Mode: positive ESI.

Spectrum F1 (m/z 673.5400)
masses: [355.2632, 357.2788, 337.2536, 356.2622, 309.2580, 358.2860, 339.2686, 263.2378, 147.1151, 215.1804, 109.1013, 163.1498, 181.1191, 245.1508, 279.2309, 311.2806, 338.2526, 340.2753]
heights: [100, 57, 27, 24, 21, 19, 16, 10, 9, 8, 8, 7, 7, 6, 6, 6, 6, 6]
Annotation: [M+H]+ of C42H72O6; probably CCCCCCCCC=CCCCCCCCC(=O)OC1CCC2(C)C(C1)CC(O)C1C2CC(O)C2(C)C(C(C)CCC(=O)O)CCC12 or a near isomer. Class: Steroids and steroid derivatives. Estimated probability 0.78. Eluted at 8.3 min.
Possible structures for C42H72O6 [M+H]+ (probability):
CCCCCCCCC=CCCCCCCCC(=O)OC1CCC2(C)C(C1)CC(O)C1C2CC(O)C2(C)C(C(C)CCC(=O)O)CCC12 8%
CCCCCCC(O)CC=CCCCCCCCC(=O)OC1CCC2(C)C(CCC3C2CC(O)C2(C)C(C(C)CCC(=O)O)CCC32)C1 (in silico) 3%
none of these 89%
Peak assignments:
357.2788: C24H37O2+
355.2632: C24H35O2+
339.2686: C24H35O+
337.2536: C24H33O+
309.2580: C23H33+
263.2378: C18H31O+
215.1804: C16H23+
109.1013: C8H13+

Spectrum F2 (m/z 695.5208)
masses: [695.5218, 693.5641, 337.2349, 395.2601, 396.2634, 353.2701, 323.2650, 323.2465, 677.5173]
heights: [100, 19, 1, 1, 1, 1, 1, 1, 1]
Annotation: Ion formula probably C42H72NaO6+. A better scan would help confirm this. Eluted at 8.3 min.

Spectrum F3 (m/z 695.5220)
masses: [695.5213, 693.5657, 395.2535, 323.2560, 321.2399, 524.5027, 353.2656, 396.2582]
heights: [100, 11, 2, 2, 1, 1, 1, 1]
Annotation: Ion formula probably C42H72NaO6+. A better scan would help confirm this. Eluted at 8.3 min.

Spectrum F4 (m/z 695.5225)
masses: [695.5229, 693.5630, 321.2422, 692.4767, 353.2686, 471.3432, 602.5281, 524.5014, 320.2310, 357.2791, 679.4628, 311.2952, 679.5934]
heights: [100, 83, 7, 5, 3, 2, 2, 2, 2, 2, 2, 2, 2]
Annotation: Ion formula probably C42H72NaO6+. A better scan would help confirm this. Eluted at 8.3 min.

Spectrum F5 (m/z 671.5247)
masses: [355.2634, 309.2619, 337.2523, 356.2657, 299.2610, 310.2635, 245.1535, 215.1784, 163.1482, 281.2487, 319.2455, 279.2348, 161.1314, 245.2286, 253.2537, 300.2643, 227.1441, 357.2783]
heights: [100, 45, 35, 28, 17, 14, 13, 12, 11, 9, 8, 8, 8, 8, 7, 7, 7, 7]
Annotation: Ion formula probably C42H71O6+. A better scan would help confirm this. Estimated probability 0.78. Eluted at 8.4 min.
Peak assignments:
357.2783: C24H37O2+
355.2634: C24H35O2+
337.2523: C24H33O+
281.2487: C18H33O2+
253.2537: C17H33O+
245.1535: C16H21O2+
227.1441: C16H19O+
163.1482: C12H19+

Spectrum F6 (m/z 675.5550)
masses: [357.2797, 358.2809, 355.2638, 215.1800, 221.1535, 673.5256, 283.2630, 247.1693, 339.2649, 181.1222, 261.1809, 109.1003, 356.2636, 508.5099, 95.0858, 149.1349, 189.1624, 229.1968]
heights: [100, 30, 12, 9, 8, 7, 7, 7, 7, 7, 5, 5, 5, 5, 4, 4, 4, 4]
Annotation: Ion C42H75O6+, likely [M+H]+ of C42H74O6; structure open. Class: Steroids and steroid derivatives. A better scan would help confirm this. Estimated probability 0.83. Eluted at 8.4 min.
Possible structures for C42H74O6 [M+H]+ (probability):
CCCCCCC(O)CCCCCCCCCCC(=O)OC1CCC2(C)C(CCC3C2CC(O)C2(C)C(C(C)CCC(=O)O)CCC32)C1 (in silico) 7%
CCCCCCC(O)CCCCCCCCCCC(=O)OC1CCC2(C)C(C1)CC(O)C1C2CCC2(C)C(C(C)CCC(=O)O)CCC12 (in silico) 5%
none of these 88%
Peak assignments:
357.2797: C24H37O2+
355.2638: C24H35O2+
283.2630: C18H35O2+
247.1693: C16H23O2+
221.1535: C14H21O2+
215.1800: C16H23+
181.1222: C11H17O2+
95.0858: C7H11+

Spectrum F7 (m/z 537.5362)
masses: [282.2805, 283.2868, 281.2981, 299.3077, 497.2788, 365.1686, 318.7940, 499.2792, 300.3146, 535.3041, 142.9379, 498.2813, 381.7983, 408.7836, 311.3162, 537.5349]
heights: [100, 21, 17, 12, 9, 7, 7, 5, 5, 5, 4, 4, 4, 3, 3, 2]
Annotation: Tentatively N-[2-(hexadecanoylamino)ethyl]hexadecanamide, CCCCCCCCCCCCCCCC(=O)NCCNC(=O)CCCCCCCCCCCCCCC or a related isomer (C34H68N2O2, [M+H]+). Class: Fatty Acyls. A better scan would help confirm this. Estimated probability 0.68. Eluted at 8.5 min.
Possible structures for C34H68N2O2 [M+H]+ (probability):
N-[2-(hexadecanoylamino)ethyl]hexadecanamide, CCCCCCCCCCCCCCCC(=O)NCCNC(=O)CCCCCCCCCCCCCCC 68%
none of these 32%
Peak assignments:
537.5349: C34H69N2O2+ (precursor)
282.2805: C18H36NO+

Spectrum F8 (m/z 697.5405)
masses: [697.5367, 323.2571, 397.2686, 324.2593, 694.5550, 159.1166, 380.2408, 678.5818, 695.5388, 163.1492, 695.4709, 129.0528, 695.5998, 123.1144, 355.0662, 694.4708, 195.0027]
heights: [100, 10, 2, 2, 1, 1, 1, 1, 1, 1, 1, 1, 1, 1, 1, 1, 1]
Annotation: Ion C42H74NaO6+, likely [M+Na]+ of C42H74O6; structure open. Another ion of the same compound would help confirm this. Estimated probability 0.79. Eluted at 8.6 min.
Peak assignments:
697.5367: C42H74NaO6+ (precursor)
323.2571: C18H36NaO3+
163.1492: C12H19+
159.1166: C12H15+
129.0528: C4H10NaO3+

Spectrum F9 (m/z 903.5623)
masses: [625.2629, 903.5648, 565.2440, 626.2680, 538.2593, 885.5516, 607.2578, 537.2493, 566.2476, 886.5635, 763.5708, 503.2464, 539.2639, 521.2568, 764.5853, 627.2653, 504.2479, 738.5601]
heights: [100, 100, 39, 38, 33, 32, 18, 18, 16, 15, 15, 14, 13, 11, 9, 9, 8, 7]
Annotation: Ion formula probably C55H75N4O7+. The call may need more than this one scan. Estimated probability 0.63. Eluted at 8.6 min.
Possible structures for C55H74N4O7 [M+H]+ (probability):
C=Cc1c(C)c2cc3nc(c4c5nc(cc6[nH]c(cc1[nH]2)c(C)c6CC)C(C)=C5C(=O)OC4(O)C(=O)OC)C(CCC(=O)OCC=C(C)CCCC(C)CCCC(C)CCCC(C)C)C3C 10%
none of these 90%
Peak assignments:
903.5648: C55H75N4O7+ (precursor)
886.5635: C55H74N4O6+•
885.5516: C55H73N4O6+ (H2O lost)
763.5708: C53H71N4+
565.2440: C33H33N4O5+
538.2593: C34H36NO5+
537.2493: C32H33N4O4+

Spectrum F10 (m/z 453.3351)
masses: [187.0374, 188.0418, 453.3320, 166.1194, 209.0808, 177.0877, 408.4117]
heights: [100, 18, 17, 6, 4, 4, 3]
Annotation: Ion formula probably C28H46NaO3+. Estimated probability 0.58. Eluted at 8.6 min.
Possible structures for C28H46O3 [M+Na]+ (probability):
Cc1c(O)cc2c(c1C=O)OC(C)(CCCC(C)CCCC(C)CCCC(C)C)CC2 11%
Cc1cc(O)c(C=O)c2c1OC(C)(CCCC(C)CCCC(C)CCCC(C)C)CC2 10%
CC(=O)c1c(O)ccc2c1OC(C)(CCCC(C)CCCC(C)CCCC(C)C)CC2 6%
CC(=O)c1cc2c(cc1O)OC(C)(CCCC(C)CCCC(C)CCCC(C)C)CC2 4%
none of these 69%
Peak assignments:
453.3320: C28H46NaO3+ (precursor)
187.0374: C9H8NaO3+

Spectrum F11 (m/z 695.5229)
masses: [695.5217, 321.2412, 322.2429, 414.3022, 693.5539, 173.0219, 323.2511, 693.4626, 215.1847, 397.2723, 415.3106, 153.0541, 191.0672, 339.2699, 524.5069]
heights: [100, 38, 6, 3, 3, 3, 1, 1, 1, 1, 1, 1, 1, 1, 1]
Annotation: [M+Na]+ of C42H72O6; probably CCCCCCCCC=CCCCCCCCC(=O)OC1CCC2(C)C(C1)CC(O)C1C2CC(O)C2(C)C(C(C)CCC(=O)O)CCC12 or a near isomer. Class: Steroids and steroid derivatives. Another ion of the same compound would help confirm this. Estimated probability 0.74. Eluted at 8.7 min.
Peak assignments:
695.5217: C42H72NaO6+ (precursor)
321.2412: C18H34NaO3+
173.0219: C8H6NaO3+

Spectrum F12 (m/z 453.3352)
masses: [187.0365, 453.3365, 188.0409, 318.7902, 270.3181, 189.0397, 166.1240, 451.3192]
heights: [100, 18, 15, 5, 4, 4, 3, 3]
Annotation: Ion formula probably C28H46NaO3+. Estimated probability 0.58. Eluted at 8.7 min.
Possible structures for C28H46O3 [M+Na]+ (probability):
Cc1c(O)cc2c(c1C=O)OC(C)(CCCC(C)CCCC(C)CCCC(C)C)CC2 11%
Cc1cc(O)c(C=O)c2c1OC(C)(CCCC(C)CCCC(C)CCCC(C)C)CC2 10%
CC(=O)c1c(O)ccc2c1OC(C)(CCCC(C)CCCC(C)CCCC(C)C)CC2 6%
CC(=O)c1cc2c(cc1O)OC(C)(CCCC(C)CCCC(C)CCCC(C)C)CC2 4%
none of these 69%
Peak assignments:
453.3365: C28H46NaO3+ (precursor)
187.0365: C9H8NaO3+

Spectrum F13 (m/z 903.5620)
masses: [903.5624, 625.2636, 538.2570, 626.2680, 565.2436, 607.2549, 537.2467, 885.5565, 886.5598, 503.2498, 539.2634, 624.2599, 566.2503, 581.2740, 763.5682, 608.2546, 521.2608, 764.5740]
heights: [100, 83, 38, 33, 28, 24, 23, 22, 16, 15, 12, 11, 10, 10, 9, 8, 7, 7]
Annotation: Ion formula probably C55H75N4O7+. The call may need more than this one scan. Estimated probability 0.61. Eluted at 8.7 min.
Possible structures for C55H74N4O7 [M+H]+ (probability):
C=Cc1c(C)c2cc3nc(c4c5nc(cc6[nH]c(cc1[nH]2)c(C)c6CC)C(C)=C5C(=O)OC4(O)C(=O)OC)C(CCC(=O)OCC=C(C)CCCC(C)CCCC(C)CCCC(C)C)C3C 10%
none of these 90%
Peak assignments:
903.5624: C55H75N4O7+ (precursor)
886.5598: C55H74N4O6+•
885.5565: C55H73N4O6+ (H2O lost)
624.2599: C35H36N4O7+•
607.2549: C35H35N4O6+
539.2634: C29H37N3O7+•
538.2570: C29H36N3O7+
537.2467: C29H35N3O7+•
503.2498: C25H35N4O7+

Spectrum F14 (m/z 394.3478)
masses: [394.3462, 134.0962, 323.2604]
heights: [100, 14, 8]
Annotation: [M+H]+ of C28H43N; best candidate, uncertain: DODPA, CC(C)(C)CC(C)(C)c1ccc(Nc2ccc(C(C)(C)CC(C)(C)C)cc2)cc1. Class: Benzene and substituted derivatives. Estimated probability 0.53. Eluted at 8.7 min.
Possible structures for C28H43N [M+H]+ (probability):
DODPA, CC(C)(C)CC(C)(C)c1ccc(Nc2ccc(C(C)(C)CC(C)(C)C)cc2)cc1 53%
CCCCCC(C)(C)c1ccc(Nc2ccc(C(C)(C)CCCCC)cc2)cc1 8%
CCC(C)(C)C(C)(C)c1ccc(Nc2ccc(C(C)(C)C(C)(C)CC)cc2)cc1 6%
none of these 33%
Peak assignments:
394.3462: C28H44N+ (precursor)
323.2604: C23H33N+•
134.0962: C9H12N+

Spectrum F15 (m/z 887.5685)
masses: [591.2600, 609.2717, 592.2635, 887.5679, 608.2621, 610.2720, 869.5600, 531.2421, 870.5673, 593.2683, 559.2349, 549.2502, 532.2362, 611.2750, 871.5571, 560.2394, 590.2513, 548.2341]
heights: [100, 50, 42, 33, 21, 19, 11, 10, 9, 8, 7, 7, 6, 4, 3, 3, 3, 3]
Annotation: Ion formula probably C55H75N4O6+. The call may need more than this one scan. Estimated probability 0.75. Eluted at 8.7 min.
Possible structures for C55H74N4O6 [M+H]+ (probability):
Bacteriochlorophyll B, CC=C1c2cc3[nH]c4c(c3C)C(=O)C(C(=O)OC)c4c3nc(cc4[nH]c(cc(n2)C1C)c(C(C)=O)c4C)C(C)C3CCC(=O)OCC=C(C)CCCC(C)CCCC(C)CCCC(C)C 13%
C=Cc1c2[nH]c(c1C)C=C1NC(=C3c4[nH]c(c(C)c4C(=O)C3C(=O)OC)C=c3[nH]c(c(C=O)c3CC)=C2)C(CCC(=O)OCC=C(C)CCCC(C)CCCC(C)CCCC(C)C)C1C 4%
C=CC1=C(C)C2=NC1=CC1=NC(=CC3=C(C)C4=C(O)C(C(=O)OC)C(=C5NC(=C2)C(C)C5CCC(=O)OCC=C(C)CCCC(C)CCCC(C)CCCC(C)C)C4=N3)C(CC)=C1OC 3%
none of these 80%
Peak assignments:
887.5679: C55H75N4O6+ (precursor)
869.5600: C55H73N4O5+ (H2O lost)
609.2717: C35H37N4O6+
608.2621: C35H36N4O6+•
591.2600: C35H35N4O5+
559.2349: C34H31N4O4+
549.2502: C33H33N4O4+
531.2421: C35H33NO4+•

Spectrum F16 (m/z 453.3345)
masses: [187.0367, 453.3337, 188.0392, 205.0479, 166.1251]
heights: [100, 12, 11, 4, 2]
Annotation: Ion formula probably C28H46NaO3+. Estimated probability 0.58. Eluted at 8.8 min.
Possible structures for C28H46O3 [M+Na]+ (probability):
Cc1c(O)cc2c(c1C=O)OC(C)(CCCC(C)CCCC(C)CCCC(C)C)CC2 11%
Cc1cc(O)c(C=O)c2c1OC(C)(CCCC(C)CCCC(C)CCCC(C)C)CC2 10%
CC(=O)c1c(O)ccc2c1OC(C)(CCCC(C)CCCC(C)CCCC(C)C)CC2 6%
CC(=O)c1cc2c(cc1O)OC(C)(CCCC(C)CCCC(C)CCCC(C)C)CC2 4%
none of these 69%
Peak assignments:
453.3337: C28H46NaO3+ (precursor)
187.0367: C9H8NaO3+

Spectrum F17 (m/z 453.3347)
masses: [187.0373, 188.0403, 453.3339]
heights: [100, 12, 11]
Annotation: Ion formula probably C28H46NaO3+. Estimated probability 0.58. Eluted at 8.8 min.
Possible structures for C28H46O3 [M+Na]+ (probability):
Cc1c(O)cc2c(c1C=O)OC(C)(CCCC(C)CCCC(C)CCCC(C)C)CC2 11%
Cc1cc(O)c(C=O)c2c1OC(C)(CCCC(C)CCCC(C)CCCC(C)C)CC2 10%
CC(=O)c1c(O)ccc2c1OC(C)(CCCC(C)CCCC(C)CCCC(C)C)CC2 6%
CC(=O)c1cc2c(cc1O)OC(C)(CCCC(C)CCCC(C)CCCC(C)C)CC2 4%
none of these 69%
Peak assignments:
453.3339: C28H46NaO3+ (precursor)
187.0373: C9H8NaO3+

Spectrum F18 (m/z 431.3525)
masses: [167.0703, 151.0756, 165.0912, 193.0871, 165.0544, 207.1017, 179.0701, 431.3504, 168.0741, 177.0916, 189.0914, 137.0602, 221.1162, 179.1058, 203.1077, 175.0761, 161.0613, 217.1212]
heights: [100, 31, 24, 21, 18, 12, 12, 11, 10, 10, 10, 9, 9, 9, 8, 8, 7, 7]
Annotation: Ion C28H47O3+, likely [M+H]+ of C28H46O3; structure open. Estimated probability 0.72. Eluted at 8.9 min.
Possible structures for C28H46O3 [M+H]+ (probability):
CC1=C(C)C2=C(CCC(C)(CCCC(C)CCCC(C)CCCC(C)C)O2)C(=O)C1=O 11%
CC(=CCC1=C(O)C(C)=C(C)C(=O)C1=O)CCCC(C)CCCC(C)CCCC(C)C 6%
Cc1c(O)cc2c(c1C)OC(C)(CCCC(C)CCCC(C)CCCC(C)C)CC2=O 5%
Cc1c(O)cc2c(c1C=O)OC(C)(CCCC(C)CCCC(C)CCCC(C)C)CC2 3%
none of these 75%
Peak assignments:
431.3504: C28H47O3+ (precursor)
207.1017: C12H15O3+
203.1077: C13H15O2+
193.0871: C11H13O3+
189.0914: C12H13O2+
179.0701: C10H11O3+
177.0916: C11H13O2+
175.0761: C11H11O2+
167.0703: C9H11O3+
165.0912: C10H13O2+
165.0544: C9H9O3+
151.0756: C9H11O2+
137.0602: C8H9O2+

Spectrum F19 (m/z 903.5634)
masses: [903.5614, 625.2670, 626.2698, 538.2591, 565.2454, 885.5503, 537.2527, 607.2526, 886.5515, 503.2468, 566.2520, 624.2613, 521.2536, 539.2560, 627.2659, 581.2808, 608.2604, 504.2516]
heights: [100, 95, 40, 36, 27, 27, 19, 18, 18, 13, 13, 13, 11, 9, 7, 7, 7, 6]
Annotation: Ion formula probably C55H75N4O7+. The call may need more than this one scan. Estimated probability 0.69. Eluted at 8.9 min.
Possible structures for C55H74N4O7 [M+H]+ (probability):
C=Cc1c(C)c2cc3nc(c4c5nc(cc6[nH]c(cc1[nH]2)c(C)c6CC)C(C)=C5C(=O)OC4(O)C(=O)OC)C(CCC(=O)OCC=C(C)CCCC(C)CCCC(C)CCCC(C)C)C3C 11%
none of these 89%
Peak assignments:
903.5614: C55H75N4O7+ (precursor)
625.2670: C35H37N4O7+
566.2520: C33H34N4O5+•
565.2454: C33H33N4O5+
539.2560: C33H35N2O5+
538.2591: C34H36NO5+
537.2527: C34H35NO5+•
521.2536: C31H37O7+
503.2468: C34H33NO3+•

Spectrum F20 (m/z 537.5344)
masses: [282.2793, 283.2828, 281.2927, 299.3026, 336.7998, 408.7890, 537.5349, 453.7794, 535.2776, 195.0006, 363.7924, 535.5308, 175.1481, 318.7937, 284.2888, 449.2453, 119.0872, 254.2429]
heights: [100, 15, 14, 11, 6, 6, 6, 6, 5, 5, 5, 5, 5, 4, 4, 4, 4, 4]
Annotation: Tentatively N-[2-(hexadecanoylamino)ethyl]hexadecanamide, CCCCCCCCCCCCCCCC(=O)NCCNC(=O)CCCCCCCCCCCCCCC or a related isomer (C34H68N2O2, [M+H]+). Class: Fatty Acyls. Estimated probability 0.62. Eluted at 8.9 min.
Possible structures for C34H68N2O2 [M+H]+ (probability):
N-[2-(hexadecanoylamino)ethyl]hexadecanamide, CCCCCCCCCCCCCCCC(=O)NCCNC(=O)CCCCCCCCCCCCCCC 62%
none of these 38%
Peak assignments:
282.2793: C18H36NO+
175.1481: C13H19+

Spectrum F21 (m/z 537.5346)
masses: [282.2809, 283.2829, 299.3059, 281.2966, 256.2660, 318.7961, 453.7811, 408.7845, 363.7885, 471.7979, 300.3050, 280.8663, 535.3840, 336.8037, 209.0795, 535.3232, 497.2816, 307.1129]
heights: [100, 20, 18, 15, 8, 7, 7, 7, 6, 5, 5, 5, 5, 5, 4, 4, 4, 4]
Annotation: Composition C34H69N2O2+; not identified further. Eluted at 9.1 min.

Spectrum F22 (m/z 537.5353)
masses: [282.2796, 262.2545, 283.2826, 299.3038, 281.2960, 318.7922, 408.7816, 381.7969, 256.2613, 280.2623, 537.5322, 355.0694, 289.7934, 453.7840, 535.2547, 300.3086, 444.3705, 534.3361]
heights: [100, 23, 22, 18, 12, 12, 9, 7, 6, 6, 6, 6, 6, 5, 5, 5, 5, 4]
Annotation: Tentatively N-[2-(hexadecanoylamino)ethyl]hexadecanamide, CCCCCCCCCCCCCCCC(=O)NCCNC(=O)CCCCCCCCCCCCCCC or a related isomer (C34H68N2O2, [M+H]+). Class: Fatty Acyls. Estimated probability 0.62. Eluted at 9.1 min.
Possible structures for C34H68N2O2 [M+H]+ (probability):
N-[2-(hexadecanoylamino)ethyl]hexadecanamide, CCCCCCCCCCCCCCCC(=O)NCCNC(=O)CCCCCCCCCCCCCCC 62%
none of these 38%
Peak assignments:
537.5322: C34H69N2O2+ (precursor)
282.2796: C18H36NO+
281.2960: C18H37N2+

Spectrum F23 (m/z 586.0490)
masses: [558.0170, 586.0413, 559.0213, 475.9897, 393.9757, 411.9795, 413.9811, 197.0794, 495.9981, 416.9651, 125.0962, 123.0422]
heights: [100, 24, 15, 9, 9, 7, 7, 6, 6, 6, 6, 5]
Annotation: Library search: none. No confident formula. Neutral losses: C2H4 to 558.0170. Low-mass fragments fit 125.0962 C8H13O+. Eluted at 9.2 min.

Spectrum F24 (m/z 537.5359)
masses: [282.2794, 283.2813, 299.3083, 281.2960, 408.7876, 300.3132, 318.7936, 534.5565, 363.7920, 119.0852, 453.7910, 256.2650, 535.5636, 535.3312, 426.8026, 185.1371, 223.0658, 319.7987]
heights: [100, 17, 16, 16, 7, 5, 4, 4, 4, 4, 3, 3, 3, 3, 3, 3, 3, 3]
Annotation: Tentatively N-[2-(hexadecanoylamino)ethyl]hexadecanamide, CCCCCCCCCCCCCCCC(=O)NCCNC(=O)CCCCCCCCCCCCCCC or a related isomer (C34H68N2O2, [M+H]+). Class: Fatty Acyls. Estimated probability 0.63. Eluted at 9.2 min.
Possible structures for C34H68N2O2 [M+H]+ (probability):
N-[2-(hexadecanoylamino)ethyl]hexadecanamide, CCCCCCCCCCCCCCCC(=O)NCCNC(=O)CCCCCCCCCCCCCCC 63%
none of these 37%
Peak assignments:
282.2794: C18H36NO+
281.2960: C18H37N2+

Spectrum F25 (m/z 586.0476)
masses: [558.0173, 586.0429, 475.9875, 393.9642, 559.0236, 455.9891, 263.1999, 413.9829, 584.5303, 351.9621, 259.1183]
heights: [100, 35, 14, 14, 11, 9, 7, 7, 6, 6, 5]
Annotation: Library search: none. Candidate ion formulas, none certain: C17H22N3O16P2+ (score 0.11, explains 86%). Neutral losses: C2H4 to 558.0173. Eluted at 9.2 min.
